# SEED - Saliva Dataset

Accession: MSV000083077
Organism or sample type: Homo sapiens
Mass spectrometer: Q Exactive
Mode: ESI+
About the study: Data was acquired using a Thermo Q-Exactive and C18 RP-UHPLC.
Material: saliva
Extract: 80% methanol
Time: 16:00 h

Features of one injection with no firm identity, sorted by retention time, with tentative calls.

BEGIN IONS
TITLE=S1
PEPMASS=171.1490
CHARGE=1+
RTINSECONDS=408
55.055 38 C4H7+
72.045 433 C3H6NO+ loss of C6H13N
83.086 136 C6H11+ loss of C3H8N2O
88.953 524
89.071 739 C3H9N2O+ loss of C6H10
106.963 120
124.974 97
125.961 41
130.967 100
147.828 23
148.028 24
148.944 24
148.977 274
171.149 999 C9H19N2O+ (precursor)
END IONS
C9H19N2O+; most likely C9H18N2O as [M+H]+. No structure assigned.
Possible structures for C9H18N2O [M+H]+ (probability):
- 3-Cyclohexyl-1,1-dimethylurea, CN(C)C(=O)NC1CCCCC1: 0.31
- 1-Cyclohexyl-3-ethylurea, CCNC(=O)NC1CCCCC1: 0.04
- none of these: 0.65

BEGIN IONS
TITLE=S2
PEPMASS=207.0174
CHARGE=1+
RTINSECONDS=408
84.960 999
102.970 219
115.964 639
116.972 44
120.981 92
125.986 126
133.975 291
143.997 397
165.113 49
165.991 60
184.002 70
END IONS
Reads as inorganic or metal-containing ion.

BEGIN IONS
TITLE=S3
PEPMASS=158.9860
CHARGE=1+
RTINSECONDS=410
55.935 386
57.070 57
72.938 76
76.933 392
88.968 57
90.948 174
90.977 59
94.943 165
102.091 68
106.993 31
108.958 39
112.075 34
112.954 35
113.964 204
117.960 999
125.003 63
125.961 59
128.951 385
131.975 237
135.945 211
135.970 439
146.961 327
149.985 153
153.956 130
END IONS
Reads as inorganic or metal-containing ion.

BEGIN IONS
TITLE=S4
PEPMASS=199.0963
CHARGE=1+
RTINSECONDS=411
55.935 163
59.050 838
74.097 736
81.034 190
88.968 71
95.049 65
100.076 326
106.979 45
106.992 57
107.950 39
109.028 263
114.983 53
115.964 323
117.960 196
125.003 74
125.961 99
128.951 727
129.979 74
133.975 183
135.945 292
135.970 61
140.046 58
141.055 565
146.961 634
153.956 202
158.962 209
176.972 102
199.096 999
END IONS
Composition C10H15O4+; not identified further. A better scan would help confirm this. Some main peaks are unassigned, so the spectrum may be mixed.

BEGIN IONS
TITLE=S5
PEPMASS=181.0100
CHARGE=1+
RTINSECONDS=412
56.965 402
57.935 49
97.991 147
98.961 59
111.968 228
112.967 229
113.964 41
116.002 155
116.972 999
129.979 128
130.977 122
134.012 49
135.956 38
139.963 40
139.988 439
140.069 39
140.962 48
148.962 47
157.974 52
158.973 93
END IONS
Reads as inorganic or metal-containing ion.

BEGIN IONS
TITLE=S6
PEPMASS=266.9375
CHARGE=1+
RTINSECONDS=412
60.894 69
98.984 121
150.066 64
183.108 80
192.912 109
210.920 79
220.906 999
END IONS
Reads as inorganic or metal-containing ion.

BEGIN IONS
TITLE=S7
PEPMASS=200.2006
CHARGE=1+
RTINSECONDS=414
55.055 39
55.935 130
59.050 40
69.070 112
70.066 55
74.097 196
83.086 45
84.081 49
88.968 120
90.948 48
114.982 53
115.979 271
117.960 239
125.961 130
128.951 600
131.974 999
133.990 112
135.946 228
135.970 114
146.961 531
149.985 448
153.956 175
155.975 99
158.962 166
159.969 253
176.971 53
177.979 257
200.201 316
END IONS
Tentative composition C12H26NO+. This spectrum alone may not be enough to confirm it. Some main peaks are unassigned, so the spectrum may be mixed.

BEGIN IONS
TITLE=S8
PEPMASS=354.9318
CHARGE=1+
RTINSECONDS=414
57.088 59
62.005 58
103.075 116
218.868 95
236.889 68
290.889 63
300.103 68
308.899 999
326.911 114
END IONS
Reads as inorganic or metal-containing ion.

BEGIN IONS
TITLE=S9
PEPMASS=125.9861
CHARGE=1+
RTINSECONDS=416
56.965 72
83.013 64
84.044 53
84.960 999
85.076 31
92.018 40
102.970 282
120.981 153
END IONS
Reads as calcium adduct ion (CaC3H4NO2+).

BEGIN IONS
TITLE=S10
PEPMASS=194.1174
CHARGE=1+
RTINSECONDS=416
58.066 171 C3H8N+
107.049 18
125.964 51
129.979 19
135.044 548 C8H7O2+ loss of C3H9N
138.066 31
155.975 48
194.117 999 C11H16NO2+ (precursor)
END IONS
Composition C11H16NO2+; not identified further. A better scan would help confirm this.

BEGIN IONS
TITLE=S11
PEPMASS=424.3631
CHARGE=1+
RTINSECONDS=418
56.911 38
57.070 260 C4H9+
71.086 302 C5H11+
85.101 118 C6H13+
89.060 999
90.977 72
133.086 443
173.818 51
177.111 51
239.146 70
407.337 110 C22H47O6+ loss of NH3
END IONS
[M+NH4]+ of C22H46O6; a weak lead is Laureth-5, CCCCCCCCCCCCOCCOCCOCCOCCOCCO or something close to it.
Possible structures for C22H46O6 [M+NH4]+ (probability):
- Laureth-5, CCCCCCCCCCCCOCCOCCOCCOCCOCCO: 0.68
- CCCCCC(C)CCCCCOCCOCCOCCOCCOCCO: 0.07
- CCCCCCCCC(C)CCOCCOCCOCCOCCOCCO: 0.06
- CCCCCCC(C)CCCCOCCOCCOCCOCCOCCO: 0.03
- none of these: 0.16

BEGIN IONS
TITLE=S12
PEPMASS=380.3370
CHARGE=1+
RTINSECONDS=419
57.070 246 C4H9+
60.041 37
61.953 38
71.086 309 C5H11+
85.101 168 C6H13+
89.060 999
100.871 42
106.009 46
125.959 41
133.086 335
155.071 90
174.025 40
195.123 211 C8H19O5+
363.311 237 C20H43O5+ loss of NH3
END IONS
Likely 3,6,9,12-Tetraoxatetracosan-1-ol, CCCCCCCCCCCCOCCOCCOCCOCCO or a close isomer (C20H42O5, [M+NH4]+). Class: Organooxygen compounds.
Possible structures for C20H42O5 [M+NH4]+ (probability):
- 3,6,9,12-Tetraoxatetracosan-1-ol, CCCCCCCCCCCCOCCOCCOCCOCCO: 0.78
- 2-[2-[2-[2-(5-methylundecoxy)ethoxy]ethoxy]ethoxy]ethanol, CCCCCCC(C)CCCCOCCOCCOCCOCCO: 0.05
- none of these: 0.17

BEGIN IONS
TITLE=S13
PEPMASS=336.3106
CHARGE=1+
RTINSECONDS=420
57.070 316 C4H9+
71.086 177 C5H11+
78.101 64
85.101 293 C6H13+
89.060 999
133.086 122
151.097 451 C6H15O4+
177.139 82
204.099 71
308.754 70
319.286 153
END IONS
Likely Triethylene Glycol Monododecyl Ether, CCCCCCCCCCCCOCCOCCOCCO or a close isomer (C18H38O4, [M+NH4]+).
Possible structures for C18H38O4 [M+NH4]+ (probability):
- Triethylene Glycol Monododecyl Ether, CCCCCCCCCCCCOCCOCCOCCO: 0.78
- 2-[2-[2-(10-methylundecoxy)ethoxy]ethoxy]ethanol, CC(C)CCCCCCCCCOCCOCCOCCO: 0.03
- none of these: 0.19

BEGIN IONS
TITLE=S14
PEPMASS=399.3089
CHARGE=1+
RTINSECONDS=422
52.983 39
55.055 45 C4H7+
57.070 66 C4H9+
59.997 40
68.923 39
71.086 102 C5H11+
80.873 41
101.059 51 C5H9O2+
111.044 55 C6H7O2+
129.055 112 C6H9O3+
132.055 44
302.885 52
302.918 55
329.925 51
399.308 999 C23H43O5+ (precursor)
END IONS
Tentative composition C23H43O5+.
Possible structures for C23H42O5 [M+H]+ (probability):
- [4-octoxy-4-oxo-2-(2-oxoethyl)butyl] nonanoate, CCCCCCCCOC(=O)CC(CC=O)COC(=O)CCCCCCCC: 0.11
- none of these: 0.89

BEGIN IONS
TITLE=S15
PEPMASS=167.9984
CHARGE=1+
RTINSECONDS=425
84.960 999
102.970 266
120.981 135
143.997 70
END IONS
Reads as inorganic or metal-containing ion.

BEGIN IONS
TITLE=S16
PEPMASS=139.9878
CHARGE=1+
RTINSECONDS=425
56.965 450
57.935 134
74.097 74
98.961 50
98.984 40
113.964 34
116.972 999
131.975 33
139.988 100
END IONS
Reads as inorganic or metal-containing ion.

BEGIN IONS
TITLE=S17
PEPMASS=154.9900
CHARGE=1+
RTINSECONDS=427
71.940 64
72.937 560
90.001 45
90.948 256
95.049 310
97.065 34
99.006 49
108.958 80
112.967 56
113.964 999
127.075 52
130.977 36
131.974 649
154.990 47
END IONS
Reads as inorganic or metal-containing ion.

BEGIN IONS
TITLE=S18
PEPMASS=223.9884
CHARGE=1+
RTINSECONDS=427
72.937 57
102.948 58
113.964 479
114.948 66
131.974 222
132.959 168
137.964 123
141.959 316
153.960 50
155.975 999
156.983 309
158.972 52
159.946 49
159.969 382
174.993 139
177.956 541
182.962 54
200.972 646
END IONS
Reads as inorganic or metal-containing ion.

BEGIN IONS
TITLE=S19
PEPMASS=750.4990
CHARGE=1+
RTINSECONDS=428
57.070 81 C4H9+
71.086 219 C5H11+
73.029 999 C3H5O2+
85.011 60
85.102 64 C6H13+
87.044 56 C4H7O2+
89.060 114 C4H9O2+
140.980 61
185.032 64
291.233 90 C19H31O2+
358.150 64 C16H24NO8+
574.501 68
628.590 59
END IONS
C38H72NO13+; most likely C38H68O13 as [M+NH4]+. No structure assigned.
Possible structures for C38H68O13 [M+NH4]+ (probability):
- CCCCCCCCCc1ccc(OCCOCCOCCOCCOCCOCCOCCOCCOCCOCCOCCC(=O)O)cc1: 0.13
- CCCCCCCCCc1ccc(OCCOCCOCCOCCOCCOCCOCCOCCOCCOCCOCC(=O)OC)cc1: 0.10
- CCCCCCCCCc1ccc(OCCOCCOCCOCCOCCOCCOCCOCCOCCOCCOCCOC=O)cc1 (in silico): 0.10
- none of these: 0.67
